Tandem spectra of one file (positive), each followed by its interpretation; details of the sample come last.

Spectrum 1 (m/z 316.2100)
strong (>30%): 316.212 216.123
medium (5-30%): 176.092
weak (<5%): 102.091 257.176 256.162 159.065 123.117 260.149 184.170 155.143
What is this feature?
Likely formula C16H29NO5 ([M+H]+, ion C16H30NO5+). Estimated probability 0.77. tR 3.1 min.
Peaks: 102.091 C5H12NO+ | 123.117 C9H15+ | 159.065 C7H11O4+ | 176.092 C7H14NO4+ | 216.123 C10H18NO4+ | 316.212 precursor
Ranked candidates for C16H29NO5 [M+H]+: COC(=O)CCC(=O)OCCN1C(C)(C)CC(O)CC1(C)C, p=0.37 | C=C(CC(=O)OC)OOCCN1C(C)(C)CC(O)CC1(C)C, p=0.17 | not listed, p=0.46

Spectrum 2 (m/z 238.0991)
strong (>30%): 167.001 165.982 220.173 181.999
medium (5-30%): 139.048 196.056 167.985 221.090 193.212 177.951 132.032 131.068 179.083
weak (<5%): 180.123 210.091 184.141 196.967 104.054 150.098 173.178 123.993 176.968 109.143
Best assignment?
Tentative composition C13H17ClNO+. Another ion of the same compound would help confirm this. Some main peaks are unassigned, so the spectrum may be mixed. tR 3.5 min.

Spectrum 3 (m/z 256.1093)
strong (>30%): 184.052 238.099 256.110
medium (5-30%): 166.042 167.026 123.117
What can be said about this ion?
[M+H]+ of C13H18ClNO2; best candidate, uncertain: Radafaxine, CC1NC(C)(C)COC1(O)c1cccc(Cl)c1. Likely class: Organooxygen compounds. Estimated probability 0.58. tR 3.5 min.
Peaks: 123.117 C9H15+ | 166.042 C9H9ClN+ (loss of C4H10O2) | 167.026 C9H8ClO+ (loss of C4H11NO) | 184.052 C9H11ClNO+ (loss of C4H8O) | 238.099 C13H17ClNO+ (loss of H2O) | 256.110 precursor
Ranked candidates for C13H18ClNO2 [M+H]+: Radafaxine, CC1NC(C)(C)COC1(O)c1cccc(Cl)c1, p=0.58 | hydroxybupropion, CC(NC(C)(C)CO)C(=O)c1cccc(Cl)c1, p=0.28 | not listed, p=0.14

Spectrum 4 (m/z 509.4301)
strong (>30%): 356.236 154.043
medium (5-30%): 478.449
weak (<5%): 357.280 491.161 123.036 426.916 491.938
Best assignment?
Tentative composition C30H57N2O4+. A better scan would help confirm this. Some main peaks are unassigned, so the spectrum may be mixed. tR 3.5 min.

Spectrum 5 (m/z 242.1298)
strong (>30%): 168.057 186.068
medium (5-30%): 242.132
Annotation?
[M+H]+ of C13H20ClNO, probably threo-Dihydrobupropion, CC(NC(C)(C)C)C(O)c1cccc(Cl)c1. Likely class: Benzene and substituted derivatives. Estimated probability 0.78. tR 3.5 min.
Peaks: 168.057 C9H11ClN+ (loss of C4H10O) | 186.068 C9H13ClNO+ (*NC(C)C(O)c1cccc(Cl)c1) | 242.132 precursor
Ranked candidates for C13H20ClNO [M+H]+: threo-Dihydrobupropion, CC(NC(C)(C)C)C(O)c1cccc(Cl)c1, p=0.78 | not listed, p=0.22

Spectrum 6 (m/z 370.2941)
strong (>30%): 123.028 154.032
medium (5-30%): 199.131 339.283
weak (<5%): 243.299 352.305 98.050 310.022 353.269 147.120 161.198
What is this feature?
Tentative composition C21H40NO4+. A better scan would help confirm this. Some main peaks are unassigned, so the spectrum may be mixed. tR 3.5 min.

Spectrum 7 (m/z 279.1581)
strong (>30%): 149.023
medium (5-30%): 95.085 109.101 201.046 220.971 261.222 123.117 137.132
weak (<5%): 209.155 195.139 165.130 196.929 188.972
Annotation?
Likely formula C16H22O4 ([M+H]+, ion C16H23O4+). Likely class: Benzene and substituted derivatives. Estimated probability 0.95. tR 3.6 min.
Peaks: 95.085 C7H11+ | 109.101 C8H13+ | 123.117 C9H15+ | 137.132 C10H17+ | 149.023 C8H5O3+
Ranked candidates for C16H22O4 [M+H]+: Dibutyl phthalate, CCCCOC(=O)c1ccccc1C(=O)OCCCC, p=0.30 | Diisobutyl phthalate, CC(C)COC(=O)c1ccccc1C(=O)OCC(C)C, p=0.07 | MEHP, CCCCC(CC)COC(=O)c1ccccc1C(=O)O, p=0.05 | not listed, p=0.58

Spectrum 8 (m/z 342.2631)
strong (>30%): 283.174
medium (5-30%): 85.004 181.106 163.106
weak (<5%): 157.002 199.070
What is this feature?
Tentative composition C19H36NO4+. A better scan would help confirm this. Some main peaks are unassigned, so the spectrum may be mixed. tR 3.7 min.

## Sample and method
Source: Homo sapiens
MS platform: LTQ Velos ETD
Clinical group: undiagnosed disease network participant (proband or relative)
Material: blood plasma
Method: LC-MS/MS lipidomics, positive mode
Title: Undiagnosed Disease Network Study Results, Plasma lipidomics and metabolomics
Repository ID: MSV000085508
